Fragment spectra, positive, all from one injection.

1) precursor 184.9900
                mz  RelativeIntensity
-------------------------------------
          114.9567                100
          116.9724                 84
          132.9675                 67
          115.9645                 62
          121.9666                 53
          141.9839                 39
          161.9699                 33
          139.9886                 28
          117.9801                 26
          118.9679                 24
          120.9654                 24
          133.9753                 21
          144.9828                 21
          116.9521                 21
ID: Likely inorganic or metal-containing ion. Estimated probability 0.80. RT 7.0 min.

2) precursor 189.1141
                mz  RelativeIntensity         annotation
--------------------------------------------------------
          189.1142                100 C10H13N4+ precursor
          148.0875                 40 C8H10N3+ (loss of C2H3N)
          172.0874                 31 C10H10N3+ (loss of NH3)
          149.0826                 22 C7H9N4+ (loss of C3H4)
          173.0830                 21 C9H9N4+ (loss of CH4)
          121.9666                 13
          149.0716                 11
          107.0608                 10 C6H7N2+ (loss of C4H6N2)
          108.0560                  9 C5H6N3+ (loss of C5H7N)
          147.0923                  8 C9H11N2+ (loss of CH2N2)
          118.9498                  6
          149.1078                  5 C9H13N2+ (loss of CN2)
          120.9655                  5
          132.0564                  5 C7H6N3+ (loss of C3H7N)
ID: Ion formula probably C10H13N4+. A better scan would help confirm this. Estimated probability 0.85. RT 6.8 min.

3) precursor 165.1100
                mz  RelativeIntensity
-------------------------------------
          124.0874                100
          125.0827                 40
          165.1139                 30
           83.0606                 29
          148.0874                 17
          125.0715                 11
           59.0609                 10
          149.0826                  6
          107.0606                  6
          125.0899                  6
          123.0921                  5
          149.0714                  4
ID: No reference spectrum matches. No confident formula. By mass alone: 83.0606 C4H7N2+, 59.0609 C2H7N2+. RT 7.0 min.

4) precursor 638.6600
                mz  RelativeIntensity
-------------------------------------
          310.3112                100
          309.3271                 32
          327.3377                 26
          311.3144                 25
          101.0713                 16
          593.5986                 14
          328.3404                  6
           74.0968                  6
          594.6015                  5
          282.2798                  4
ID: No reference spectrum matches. No confident formula. By mass alone: 101.0713 C4H9N2O+, 74.0968 C4H12N+. RT 6.9 min.

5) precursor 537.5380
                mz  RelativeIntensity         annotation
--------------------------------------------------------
          282.2796                100        C18H36NO+
          281.2956                 32        C18H37N2+
          299.3062                 25       C18H39N2O+
          283.2830                 20
          300.3095                  5
ID: Tentatively N-[2-(hexadecanoylamino)ethyl]hexadecanamide, CCCCCCCCCCCCCCCC(=O)NCCNC(=O)CCCCCCCCCCCCCCC or a related isomer (C34H68N2O2, [M+H]+). Likely class: Fatty Acyls. Estimated probability 0.68. RT 7.0 min.
Ranked candidates for C34H68N2O2 [M+H]+: N-[2-(hexadecanoylamino)ethyl]hexadecanamide, CCCCCCCCCCCCCCCC(=O)NCCNC(=O)CCCCCCCCCCCCCCC (0.68); other (0.32)

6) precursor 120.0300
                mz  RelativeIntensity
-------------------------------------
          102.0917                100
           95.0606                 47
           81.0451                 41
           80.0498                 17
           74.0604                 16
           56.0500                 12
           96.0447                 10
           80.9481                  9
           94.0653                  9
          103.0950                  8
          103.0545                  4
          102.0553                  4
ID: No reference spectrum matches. No confident formula. By mass alone: 81.0451 C4H5N2+. RT 6.8 min.

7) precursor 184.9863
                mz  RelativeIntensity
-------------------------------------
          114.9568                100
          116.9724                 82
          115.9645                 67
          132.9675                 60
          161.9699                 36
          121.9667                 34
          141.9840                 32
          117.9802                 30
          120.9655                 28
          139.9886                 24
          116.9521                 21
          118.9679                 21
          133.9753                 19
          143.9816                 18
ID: Likely inorganic or metal-containing ion. Estimated probability 0.80. RT 6.5 min.

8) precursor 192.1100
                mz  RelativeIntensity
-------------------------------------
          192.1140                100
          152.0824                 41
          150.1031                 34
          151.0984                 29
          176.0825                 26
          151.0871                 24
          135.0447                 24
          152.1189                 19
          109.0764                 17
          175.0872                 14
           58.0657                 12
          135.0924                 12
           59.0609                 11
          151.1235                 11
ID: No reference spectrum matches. No confident formula. By mass alone: 152.1189 C8H14N3+, 109.0764 C6H9N2+, 59.0609 C2H7N2+, 58.0657 C3H8N+. RT 6.8 min.

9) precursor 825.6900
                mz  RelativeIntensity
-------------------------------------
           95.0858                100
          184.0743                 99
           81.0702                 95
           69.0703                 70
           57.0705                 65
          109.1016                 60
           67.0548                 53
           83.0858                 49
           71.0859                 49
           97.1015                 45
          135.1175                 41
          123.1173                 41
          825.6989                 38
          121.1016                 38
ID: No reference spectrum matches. No confident formula. By mass alone: 135.1175 C10H15+, 123.1173 C9H15+, 121.1016 C9H13+, 109.1016 C8H13+, 97.1015 C7H13+, 95.0858 C7H11+, 83.0858 C6H11+, 81.0702 C6H9+, 71.0859 C5H11+, 69.0703 C5H9+, 67.0548 C5H7+, 57.0705 C4H9+. RT 6.5 min.

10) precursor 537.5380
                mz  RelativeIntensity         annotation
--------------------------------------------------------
          282.2798                100        C18H36NO+
          281.2956                 31        C18H37N2+
          283.2831                 20
          299.3063                 20       C18H39N2O+
          264.2691                  9         C18H34N+
          300.3098                  4
ID: Tentatively N-[2-(hexadecanoylamino)ethyl]hexadecanamide, CCCCCCCCCCCCCCCC(=O)NCCNC(=O)CCCCCCCCCCCCCCC or a related isomer (C34H68N2O2, [M+H]+). Likely class: Fatty Acyls. Estimated probability 0.68. RT 6.5 min.
Ranked candidates for C34H68N2O2 [M+H]+: N-[2-(hexadecanoylamino)ethyl]hexadecanamide, CCCCCCCCCCCCCCCC(=O)NCCNC(=O)CCCCCCCCCCCCCCC (0.68); other (0.32)

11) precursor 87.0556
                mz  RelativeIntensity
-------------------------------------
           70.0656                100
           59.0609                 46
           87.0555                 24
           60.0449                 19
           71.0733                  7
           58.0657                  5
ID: Ion C3H7N2O+, likely [M+H]+ of C3H6N2O; structure open. RT 6.7 min.

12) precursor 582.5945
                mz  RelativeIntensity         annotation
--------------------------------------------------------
          282.2796                100        C18H36NO+
          281.2956                 36        C18H37N2+
          299.3062                 27       C18H39N2O+
          283.2830                 20
          537.5378                 12 C34H69N2O2+ (loss of C2H7N)
          538.5411                  6
          300.3095                  5
ID: Likely N-[2-(hexadecanoylamino)ethyl]octadecanamide, CCCCCCCCCCCCCCCCCC(=O)NCCNC(=O)CCCCCCCCCCCCCCC or a close isomer (C36H72N2O2, [M+NH4]+). Estimated probability 0.72. RT 6.9 min.
Ranked candidates for C36H72N2O2 [M+NH4]+: N-[2-(hexadecanoylamino)ethyl]octadecanamide, CCCCCCCCCCCCCCCCCC(=O)NCCNC(=O)CCCCCCCCCCCCCCC (0.72); other (0.28)

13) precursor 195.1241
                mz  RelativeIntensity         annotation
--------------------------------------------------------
          136.0877                100 C7H10N3+ (loss of C2H5NO)
          195.1242                 52 C9H15N4O+ precursor
          135.0447                 31
          154.0981                 29 C7H12N3O+ (loss of C2H3N)
          153.0777                 28 C6H9N4O+ (loss of C3H6)
           89.0599                 27
          150.1031                 26 C8H12N3+ (loss of CH3NO)
          178.0981                 25 C9H12N3O+ (loss of NH3)
          137.0717                 24 C7H9N2O+ (loss of C2H6N2)
           59.0610                 23          C2H7N2+
          126.0667                 21 C5H8N3O+ (loss of C4H7N)
           95.0606                 18          C5H7N2+
          153.1025                 16 C8H13N2O+ (loss of CH2N2)
          153.1140                 15 C7H13N4+ (loss of C2H2O)
ID: Ion formula probably C9H15N4O+. Estimated probability 0.82. RT 6.6 min.

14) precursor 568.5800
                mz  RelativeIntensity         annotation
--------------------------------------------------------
          282.2797                100        C18H36NO+
          281.2956                 39        C18H37N2+
          299.3063                 31       C18H39N2O+
          283.2830                 24
          537.5381                 17 C34H69N2O2+ (loss of CH5N)
          538.5406                  8
          300.3098                  7
          311.3147                  5
          284.2859                  5
          265.2726                  5
ID: Tentatively N-[2-(hexadecanoylamino)ethyl]heptadecanamide, CCCCCCCCCCCCCCCCC(=O)NCCNC(=O)CCCCCCCCCCCCCCC or a related isomer (C35H70N2O2, [M+NH4]+). Estimated probability 0.60. RT 6.9 min.
Ranked candidates for C35H70N2O2 [M+NH4]+: N-[2-(hexadecanoylamino)ethyl]heptadecanamide, CCCCCCCCCCCCCCCCC(=O)NCCNC(=O)CCCCCCCCCCCCCCC (0.60); other (0.40)

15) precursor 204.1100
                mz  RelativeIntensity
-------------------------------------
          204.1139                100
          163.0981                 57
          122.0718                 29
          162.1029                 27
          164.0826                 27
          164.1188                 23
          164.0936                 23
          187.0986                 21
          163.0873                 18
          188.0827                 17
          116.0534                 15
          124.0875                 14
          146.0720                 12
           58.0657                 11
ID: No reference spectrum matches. No confident formula. By mass alone: 164.1188 C9H14N3+, 124.0875 C6H10N3+, 122.0718 C6H8N3+, 58.0657 C3H8N+. RT 7.0 min.

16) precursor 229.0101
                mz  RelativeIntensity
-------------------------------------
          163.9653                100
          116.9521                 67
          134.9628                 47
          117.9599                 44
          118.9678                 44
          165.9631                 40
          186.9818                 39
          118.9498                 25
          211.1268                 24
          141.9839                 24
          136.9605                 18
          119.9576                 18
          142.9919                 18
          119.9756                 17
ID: Likely inorganic or metal-containing ion. Estimated probability 0.80. RT 6.6 min.

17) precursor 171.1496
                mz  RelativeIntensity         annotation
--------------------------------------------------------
          171.1496                100 C9H19N2O+ precursor
           89.0712                 86 C3H9N2O+ (loss of C6H10)
           72.0448                 60 C3H6NO+ (loss of C6H13N)
           90.9768                 41
          100.1123                 21 C6H14N+ (loss of C3H5NO)
           59.0609                 20          C2H7N2+
          130.0617                 18
           83.0858                 16 C6H11+ (loss of C3H8N2O)
          101.0713                  9 C4H9N2O+ (loss of C5H10)
           85.0763                  9 C4H9N2+ (loss of C5H10O)
          112.0762                  8 C6H10NO+ (loss of C3H9N)
          113.0714                  7 C5H9N2O+ (loss of C4H10)
          111.0920                  6 C6H11N2+ (loss of C3H8O)
           55.0548                  5            C4H7+
ID: Ion C9H19N2O+, likely [M+H]+ of C9H18N2O; structure open. Estimated probability 0.82. RT 7.0 min.

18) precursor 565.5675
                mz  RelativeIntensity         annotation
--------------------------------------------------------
          282.2798                100        C18H36NO+
          310.3112                 92        C20H40NO+
          281.2957                 30        C18H37N2+
          309.3271                 28        C20H41N2+
          299.3063                 23       C18H39N2O+
          283.2831                 21
          327.3376                 21       C20H43N2O+
          311.3145                 21
          565.5678                  6 C36H73N2O2+ precursor
          328.3410                  5
          300.3098                  5
ID: Likely N-[2-(hexadecanoylamino)ethyl]octadecanamide, CCCCCCCCCCCCCCCCCC(=O)NCCNC(=O)CCCCCCCCCCCCCCC or a close isomer (C36H72N2O2, [M+H]+). Likely class: Fatty Acyls. Estimated probability 0.73. RT 7.0 min.
Ranked candidates for C36H72N2O2 [M+H]+: N-[2-(hexadecanoylamino)ethyl]octadecanamide, CCCCCCCCCCCCCCCCCC(=O)NCCNC(=O)CCCCCCCCCCCCCCC (0.73); other (0.27)

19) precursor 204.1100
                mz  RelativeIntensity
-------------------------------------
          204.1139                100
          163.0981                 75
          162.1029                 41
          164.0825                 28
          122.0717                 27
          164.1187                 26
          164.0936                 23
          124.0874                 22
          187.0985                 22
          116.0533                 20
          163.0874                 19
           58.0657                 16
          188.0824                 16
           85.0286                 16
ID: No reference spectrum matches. No confident formula. By mass alone: 164.1187 C9H14N3+, 124.0874 C6H10N3+, 122.0717 C6H8N3+, 58.0657 C3H8N+. RT 6.5 min.

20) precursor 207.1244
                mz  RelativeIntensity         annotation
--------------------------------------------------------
          115.9645                100
          165.1139                 86 C8H13N4+ (loss of C2H2O)
          166.0980                 52 C8H12N3O+ (loss of C2H3N)
          207.1246                 46 C10H15N4O+ precursor
          149.0714                 45 C8H9N2O+ (loss of C2H6N2)
          133.9753                 36
          124.0875                 34 C6H10N3+ (loss of C4H5NO)
          148.0876                 31 C8H10N3+ (loss of C2H5NO)
          190.0983                 30 C10H12N3O+ (loss of NH3)
          156.9910                 27
          117.9599                 25
          150.1031                 23 C8H12N3+ (loss of C2H3NO)
          167.0932                 20 C7H11N4O+ (loss of C3H4)
           83.0606                 19          C4H7N2+
ID: Composition C10H15N4O+; not identified further. Another ion of the same compound would help confirm this. Estimated probability 0.97. RT 6.6 min.

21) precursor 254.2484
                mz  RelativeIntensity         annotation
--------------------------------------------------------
          254.2484                100 C16H32NO+ precursor
          212.2381                 53 C14H30N+ (loss of C2H2O)
           69.0703                 33            C5H9+
           60.0449                 31          C2H6NO+
           83.0858                 26           C6H11+
           97.1015                 22           C7H13+
           57.0704                 21            C4H9+
          111.1172                 16           C8H15+
           55.0548                 13            C4H7+
          213.2413                 10
          125.1331                  8           C9H17+
           71.0860                  7           C5H11+
          118.9721                  7
           85.1015                  6           C6H13+
ID: Ion C16H32NO+, likely [M+H]+ of C16H31NO; structure open. Estimated probability 0.81. RT 7.0 min.

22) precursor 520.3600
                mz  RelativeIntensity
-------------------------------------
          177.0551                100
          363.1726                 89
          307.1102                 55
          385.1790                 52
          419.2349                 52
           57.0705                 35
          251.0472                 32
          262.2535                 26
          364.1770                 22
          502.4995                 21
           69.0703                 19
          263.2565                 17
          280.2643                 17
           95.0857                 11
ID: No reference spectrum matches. No confident formula. By mass alone: 95.0857 C7H11+, 69.0703 C5H9+, 57.0705 C4H9+. RT 6.9 min.

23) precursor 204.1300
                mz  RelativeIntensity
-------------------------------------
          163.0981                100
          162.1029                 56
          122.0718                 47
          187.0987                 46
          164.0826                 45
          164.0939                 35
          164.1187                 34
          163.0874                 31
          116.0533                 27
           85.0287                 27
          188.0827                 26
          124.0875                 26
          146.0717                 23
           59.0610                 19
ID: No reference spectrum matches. No confident formula. By mass alone: 59.0610 C2H7N2+. RT 6.5 min.

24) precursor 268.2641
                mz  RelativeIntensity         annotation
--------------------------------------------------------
          268.2641                100 C17H34NO+ precursor
           90.9768                 88
          226.2534                 38 C15H32N+ (loss of C2H2O)
           69.0703                 36            C5H9+
           83.0858                 34           C6H11+
           97.1014                 28           C7H13+
           60.0449                 25          C2H6NO+
          158.9643                 22
          111.1173                 16           C8H15+
           57.0704                 15            C4H9+
           71.0859                 13           C5H11+
           55.0548                 12            C4H7+
           85.1014                  9           C6H13+
           73.0288                  8
ID: Ion formula probably C17H34NO+. Estimated probability 0.80. RT 6.5 min.
Ranked candidates for C17H33NO [M+H]+: N-[(E)-pentadec-2-enyl]acetamide, CCCCCCCCCCCCC=CCNC(C)=O (0.37); other (0.63)

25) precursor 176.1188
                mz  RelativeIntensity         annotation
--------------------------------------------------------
          176.1189                100 C10H14N3+ precursor
          136.0876                 28 C7H10N3+ (loss of C3H4)
          135.0923                 14 C8H11N2+ (loss of C2H3N)
          134.0719                 10 C7H8N3+ (loss of C3H6)
          136.0485                  8
           88.0217                  8
          137.0954                  8        C7H11N3+•
          159.0669                  7
          136.1001                  6        C8H12N2+•
          135.0671                  6
          159.0922                  6 C10H11N2+ (loss of NH3)
          158.0719                  6
          149.1078                  5 C9H13N2+ (loss of HCN)
          137.0464                  5
ID: Ion formula probably C10H14N3+. Estimated probability 0.82. RT 6.9 min.

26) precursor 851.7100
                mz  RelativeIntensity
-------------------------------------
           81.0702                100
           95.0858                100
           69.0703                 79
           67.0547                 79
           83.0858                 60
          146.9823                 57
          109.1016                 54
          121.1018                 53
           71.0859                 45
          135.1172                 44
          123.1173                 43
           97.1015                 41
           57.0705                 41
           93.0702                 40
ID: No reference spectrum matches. No confident formula. By mass alone: 135.1172 C10H15+, 123.1173 C9H15+, 121.1018 C9H13+, 109.1016 C8H13+, 97.1015 C7H13+, 95.0858 C7H11+, 93.0702 C7H9+, 83.0858 C6H11+, 81.0702 C6H9+, 71.0859 C5H11+, 69.0703 C5H9+, 67.0547 C5H7+, 57.0705 C4H9+. RT 6.9 min.

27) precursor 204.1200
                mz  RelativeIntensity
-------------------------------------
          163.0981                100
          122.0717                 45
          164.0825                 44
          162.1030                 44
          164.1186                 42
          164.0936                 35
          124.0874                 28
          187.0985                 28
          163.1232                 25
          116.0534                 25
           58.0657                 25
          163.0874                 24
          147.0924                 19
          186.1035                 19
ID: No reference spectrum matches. No confident formula. RT 7.0 min.

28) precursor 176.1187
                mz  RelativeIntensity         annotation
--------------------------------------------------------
          176.1189                100 C10H14N3+ precursor
          136.0876                 31 C7H10N3+ (loss of C3H4)
          135.0923                 14 C8H11N2+ (loss of C2H3N)
          134.0720                 12 C7H8N3+ (loss of C3H6)
           88.0218                 12
          137.0954                  9        C7H11N3+•
          137.0465                  8
           95.0607                  8 C5H7N2+ (loss of C5H7N)
          135.0671                  8
          159.0668                  7
          136.1001                  7        C8H12N2+•
          150.1031                  7 C8H12N3+ (loss of C2H2)
          160.0873                  7 C9H10N3+ (loss of CH4)
          136.0490                  6
ID: Ion formula probably C10H14N3+. Estimated probability 0.81. RT 6.5 min.

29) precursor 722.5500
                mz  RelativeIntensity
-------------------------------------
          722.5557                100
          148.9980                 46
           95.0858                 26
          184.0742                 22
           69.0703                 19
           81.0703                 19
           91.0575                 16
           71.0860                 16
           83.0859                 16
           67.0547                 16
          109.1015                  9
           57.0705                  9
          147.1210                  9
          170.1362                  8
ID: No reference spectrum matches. No confident formula. By mass alone: 109.1015 C8H13+, 95.0858 C7H11+, 83.0859 C6H11+, 81.0703 C6H9+, 71.0860 C5H11+, 69.0703 C5H9+, 67.0547 C5H7+, 57.0705 C4H9+. RT 6.6 min.

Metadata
Species: Mus musculus
Mass spectrometer: Q Exactive
Study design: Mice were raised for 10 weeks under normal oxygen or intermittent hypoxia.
Material: pulmonary artery
Dataset: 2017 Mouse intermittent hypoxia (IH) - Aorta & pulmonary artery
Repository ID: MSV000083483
